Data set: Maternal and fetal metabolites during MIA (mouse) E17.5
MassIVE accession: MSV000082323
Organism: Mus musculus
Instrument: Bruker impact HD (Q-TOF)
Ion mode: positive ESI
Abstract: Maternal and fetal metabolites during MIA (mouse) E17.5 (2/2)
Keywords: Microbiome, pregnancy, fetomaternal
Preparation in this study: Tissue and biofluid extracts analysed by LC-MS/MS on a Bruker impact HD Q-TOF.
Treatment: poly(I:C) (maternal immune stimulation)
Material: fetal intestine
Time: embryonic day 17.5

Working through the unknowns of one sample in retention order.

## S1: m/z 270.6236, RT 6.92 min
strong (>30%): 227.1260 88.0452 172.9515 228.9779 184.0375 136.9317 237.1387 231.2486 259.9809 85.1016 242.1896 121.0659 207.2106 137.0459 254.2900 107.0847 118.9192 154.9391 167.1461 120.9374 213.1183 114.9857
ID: No confident match or formula.

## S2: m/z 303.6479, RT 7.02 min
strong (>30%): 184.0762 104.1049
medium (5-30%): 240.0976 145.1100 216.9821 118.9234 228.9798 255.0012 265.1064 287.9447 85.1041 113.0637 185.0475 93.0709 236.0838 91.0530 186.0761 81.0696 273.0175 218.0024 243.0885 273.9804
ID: By mass alone: 93.0709 C7H9+, 81.0696 C6H9+.

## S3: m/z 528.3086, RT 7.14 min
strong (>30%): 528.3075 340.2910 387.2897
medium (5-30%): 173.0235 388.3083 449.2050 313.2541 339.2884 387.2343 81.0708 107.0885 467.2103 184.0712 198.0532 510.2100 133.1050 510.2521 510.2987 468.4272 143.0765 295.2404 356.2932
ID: Ion formula probably C27H47NO7P+.

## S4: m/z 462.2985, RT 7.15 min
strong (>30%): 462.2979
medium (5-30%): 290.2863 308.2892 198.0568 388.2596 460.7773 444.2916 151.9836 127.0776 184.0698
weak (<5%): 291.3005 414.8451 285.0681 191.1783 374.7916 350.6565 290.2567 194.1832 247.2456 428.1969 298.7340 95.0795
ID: Ion formula probably C23H45NO6P+.

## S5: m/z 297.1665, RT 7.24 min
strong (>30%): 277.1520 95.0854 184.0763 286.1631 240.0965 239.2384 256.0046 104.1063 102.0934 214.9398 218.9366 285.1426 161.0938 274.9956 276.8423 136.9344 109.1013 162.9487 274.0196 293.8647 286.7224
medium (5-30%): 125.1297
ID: By mass alone: 109.1013 C8H13+, 104.1063 C5H14NO+, 95.0854 C7H11+.

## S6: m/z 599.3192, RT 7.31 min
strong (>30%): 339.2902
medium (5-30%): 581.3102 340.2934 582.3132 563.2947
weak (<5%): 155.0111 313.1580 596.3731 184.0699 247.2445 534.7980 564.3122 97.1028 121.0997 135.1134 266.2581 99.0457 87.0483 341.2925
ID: Tentatively the lipid LPI 18:1 (C27H51O12P, [M+H]+). A better scan would help confirm this. Confidence 0.69.
Peak assignments: m/z 581.3102 C27H50O11P+ (loss of H2O); m/z 339.2902 C21H39O3+; m/z 155.0111 C3H8O5P+

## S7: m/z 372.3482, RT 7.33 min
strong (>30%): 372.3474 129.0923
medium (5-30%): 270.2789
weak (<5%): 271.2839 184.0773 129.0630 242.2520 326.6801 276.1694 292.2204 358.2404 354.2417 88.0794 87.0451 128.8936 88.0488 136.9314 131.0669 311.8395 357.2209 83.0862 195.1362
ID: Ion formula probably C22H46NO3+. Confidence 0.84.
Peak assignments: m/z 372.3474 C22H46NO3+ precursor; m/z 270.2789 C17H36NO+; m/z 129.0923 C7H13O2+; m/z 87.0451 C4H7O2+; m/z 83.0862 C6H11+

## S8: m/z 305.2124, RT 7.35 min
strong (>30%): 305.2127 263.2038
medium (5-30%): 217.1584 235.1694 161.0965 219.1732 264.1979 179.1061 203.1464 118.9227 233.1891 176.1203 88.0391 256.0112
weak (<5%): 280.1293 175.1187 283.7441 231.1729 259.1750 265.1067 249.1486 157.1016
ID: Ion formula probably C19H29O3+.

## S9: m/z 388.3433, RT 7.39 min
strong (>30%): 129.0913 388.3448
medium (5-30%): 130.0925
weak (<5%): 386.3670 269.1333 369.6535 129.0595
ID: Candidate ion formulas, none certain: C22H46NO4+, score 0.43.

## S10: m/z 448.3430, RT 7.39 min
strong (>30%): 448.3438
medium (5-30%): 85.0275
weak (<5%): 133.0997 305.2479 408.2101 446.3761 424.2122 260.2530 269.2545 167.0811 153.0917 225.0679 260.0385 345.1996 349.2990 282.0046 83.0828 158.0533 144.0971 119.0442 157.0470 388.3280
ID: Composition C27H46NO4+; not identified further.

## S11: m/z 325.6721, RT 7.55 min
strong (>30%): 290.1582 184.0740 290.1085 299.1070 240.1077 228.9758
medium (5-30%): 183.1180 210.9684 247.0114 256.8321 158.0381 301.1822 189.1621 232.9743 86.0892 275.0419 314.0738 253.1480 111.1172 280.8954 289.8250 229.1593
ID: By mass alone: 111.1172 C8H15+.

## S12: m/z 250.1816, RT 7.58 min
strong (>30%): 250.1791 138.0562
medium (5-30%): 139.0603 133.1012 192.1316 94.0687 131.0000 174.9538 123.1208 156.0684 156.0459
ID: Ion C15H24NO2+, likely [M+H]+ of C15H23NO2; structure open. Confidence 0.78.
Chance of each structure for C15H23NO2 [M+H]+: 0.43 Octyl 4-aminobenzoate, CCCCCCCCOC(=O)c1ccc(N)cc1; 0.06 2-ethylhexyl 4-aminobenzoate, CCCCC(CC)COC(=O)c1ccc(N)cc1; 0.03 octan-2-yl 4-aminobenzoate, CCCCCCC(C)OC(=O)c1ccc(N)cc1; 0.48 something else
Peak assignments: m/z 250.1791 C15H24NO2+ precursor; m/z 138.0562 C7H8NO2+; m/z 133.1012 C10H13+

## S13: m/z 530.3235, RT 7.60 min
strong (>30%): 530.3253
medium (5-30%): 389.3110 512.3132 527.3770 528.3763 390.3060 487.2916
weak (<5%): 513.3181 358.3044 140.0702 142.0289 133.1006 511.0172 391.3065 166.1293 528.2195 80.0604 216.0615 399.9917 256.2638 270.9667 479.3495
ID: Ion formula probably C27H49NO7P+.

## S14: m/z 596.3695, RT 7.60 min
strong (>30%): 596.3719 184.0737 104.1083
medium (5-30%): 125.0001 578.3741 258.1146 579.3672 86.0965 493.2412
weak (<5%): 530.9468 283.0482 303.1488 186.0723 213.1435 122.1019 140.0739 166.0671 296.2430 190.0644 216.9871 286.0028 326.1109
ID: Ion C32H55NO7P+, likely [M+H]+ of C32H54NO7P; structure open. Likely class: Glycerophospholipids. Confidence 0.74.
Peak assignments: m/z 596.3719 C32H55NO7P+ precursor; m/z 258.1146 C15H16NO3+; m/z 184.0737 C5H15NO4P+; m/z 125.0001 C2H6O4P+; m/z 104.1083 C5H14NO+; m/z 86.0965 C5H12N+

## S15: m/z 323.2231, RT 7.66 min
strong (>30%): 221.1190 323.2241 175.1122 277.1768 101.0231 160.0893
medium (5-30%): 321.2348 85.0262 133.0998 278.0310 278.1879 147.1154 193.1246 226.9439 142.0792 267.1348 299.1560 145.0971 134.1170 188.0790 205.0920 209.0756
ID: Ion formula probably C19H31O4+. Confidence 0.81.
Peak assignments: m/z 323.2241 C19H31O4+ precursor; m/z 278.1879 C17H26O3+•; m/z 221.1190 C13H17O3+; m/z 175.1122 C12H15O+; m/z 160.0893 C11H12O+•; m/z 101.0231 C4H5O3+
